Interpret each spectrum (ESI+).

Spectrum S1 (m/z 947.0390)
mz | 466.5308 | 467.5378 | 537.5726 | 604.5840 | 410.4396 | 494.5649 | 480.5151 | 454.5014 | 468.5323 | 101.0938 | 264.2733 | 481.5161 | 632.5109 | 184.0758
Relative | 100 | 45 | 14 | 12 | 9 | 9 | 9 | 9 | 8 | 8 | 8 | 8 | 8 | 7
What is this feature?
No annotation. It comes off at 762 s.

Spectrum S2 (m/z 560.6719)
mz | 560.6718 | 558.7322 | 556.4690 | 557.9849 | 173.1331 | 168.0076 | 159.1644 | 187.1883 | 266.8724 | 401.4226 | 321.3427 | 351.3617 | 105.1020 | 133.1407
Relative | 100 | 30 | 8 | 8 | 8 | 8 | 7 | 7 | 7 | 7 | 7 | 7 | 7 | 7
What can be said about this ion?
Small ions: 173.1331 C13H17+, 105.1020 C4H13N2O+. It comes off at 774 s.

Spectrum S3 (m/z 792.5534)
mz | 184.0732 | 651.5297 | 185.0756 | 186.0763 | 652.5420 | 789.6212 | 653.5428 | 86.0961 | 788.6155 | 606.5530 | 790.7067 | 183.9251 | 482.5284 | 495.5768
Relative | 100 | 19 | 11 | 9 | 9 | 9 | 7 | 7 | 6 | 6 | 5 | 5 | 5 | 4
annotation | C5H15NO4P+ | - | - | - | C39H75NO4P+ | - | - | C5H12N+ | - | - | - | - | C32H68NO+ | -
Annotation?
Best ion formula, uncertain: C45H79NO8P+. Estimated probability 0.87. It comes off at 664 s.

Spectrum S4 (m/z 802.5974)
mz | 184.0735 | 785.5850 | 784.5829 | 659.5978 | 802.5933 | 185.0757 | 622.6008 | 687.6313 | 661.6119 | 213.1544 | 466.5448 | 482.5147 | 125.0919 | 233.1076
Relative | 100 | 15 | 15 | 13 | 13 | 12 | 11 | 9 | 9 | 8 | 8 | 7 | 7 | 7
annotation | C5H15NO4P+ | - | C44H83NO8P+ | C43H79O4+ | precursor | - | - | - | C43H81O4+ | - | - | - | - | -
Identity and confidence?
A weak lead: PC 36:2;O, C44H84NO9P, [M+H]+. Estimated probability 0.69. It comes off at 730 s.

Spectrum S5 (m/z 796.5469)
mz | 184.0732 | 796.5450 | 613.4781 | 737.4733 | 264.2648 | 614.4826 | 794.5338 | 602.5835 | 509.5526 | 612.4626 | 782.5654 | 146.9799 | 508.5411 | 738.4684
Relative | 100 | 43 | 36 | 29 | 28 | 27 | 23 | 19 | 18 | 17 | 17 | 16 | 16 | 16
annotation | C5H15NO4P+ | precursor | - | C41H70O9P+ | - | - | - | C40H76NO2+ | - | - | - | C3HNO6+• | - | C40H69NO9P+
What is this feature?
Ion C44H79NO9P+, likely [M+H]+ of C44H78NO9P; structure open. Estimated probability 0.74. It comes off at 587 s.

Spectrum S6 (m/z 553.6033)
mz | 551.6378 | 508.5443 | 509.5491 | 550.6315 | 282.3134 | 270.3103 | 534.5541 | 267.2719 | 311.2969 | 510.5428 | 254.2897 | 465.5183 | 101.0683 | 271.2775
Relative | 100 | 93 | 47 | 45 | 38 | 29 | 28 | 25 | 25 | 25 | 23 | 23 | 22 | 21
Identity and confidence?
Best ion formula, uncertain: C36H77N2O+. This ion alone may not settle the call. Much of the strong signal is not assigned to this ion. It comes off at 752 s.

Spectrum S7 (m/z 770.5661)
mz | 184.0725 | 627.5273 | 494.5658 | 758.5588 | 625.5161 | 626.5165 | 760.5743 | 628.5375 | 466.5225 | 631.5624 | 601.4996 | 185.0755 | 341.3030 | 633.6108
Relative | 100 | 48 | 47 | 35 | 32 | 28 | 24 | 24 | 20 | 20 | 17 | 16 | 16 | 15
annotation | C5H15NO4P+ | - | C34H72N+ | - | - | C40H68NO4+ | - | - | - | C41H75O4+ | - | - | C21H41O3+ | -
What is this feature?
Best ion formula, uncertain: C43H81NO8P+. A better scan would help confirm this. Estimated probability 0.77. It comes off at 631 s.

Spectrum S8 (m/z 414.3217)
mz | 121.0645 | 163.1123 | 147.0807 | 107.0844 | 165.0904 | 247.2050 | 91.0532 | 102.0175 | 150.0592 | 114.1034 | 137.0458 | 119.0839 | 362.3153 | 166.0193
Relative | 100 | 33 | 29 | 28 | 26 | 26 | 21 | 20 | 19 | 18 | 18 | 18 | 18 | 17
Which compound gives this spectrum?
Small ions: 163.1123 C11H15O+, 102.0175 C3H4NO3+. It comes off at 455 s.

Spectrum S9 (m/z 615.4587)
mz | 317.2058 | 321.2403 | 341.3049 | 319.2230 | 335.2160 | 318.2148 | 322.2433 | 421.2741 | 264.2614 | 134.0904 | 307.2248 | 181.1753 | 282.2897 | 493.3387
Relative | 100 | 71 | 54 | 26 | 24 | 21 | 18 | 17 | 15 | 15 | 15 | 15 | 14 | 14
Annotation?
Best ion formula, uncertain: C36H64NaO6+. It comes off at 434 s.

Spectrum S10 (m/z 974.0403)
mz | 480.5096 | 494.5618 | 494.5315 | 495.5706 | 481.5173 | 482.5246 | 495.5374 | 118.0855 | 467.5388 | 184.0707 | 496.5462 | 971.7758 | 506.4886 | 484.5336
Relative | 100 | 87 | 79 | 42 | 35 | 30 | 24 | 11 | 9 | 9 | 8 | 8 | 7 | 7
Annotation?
Small ions: 118.0855 C5H12NO2+. It comes off at 739 s.

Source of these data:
Species named by the depositors: Pseudomonas aeruginosa group
MS platform: maXis
This injection: setting: pH 8; material: sputum culture in artificial CF medium
Dataset: WinCF pH Experiments
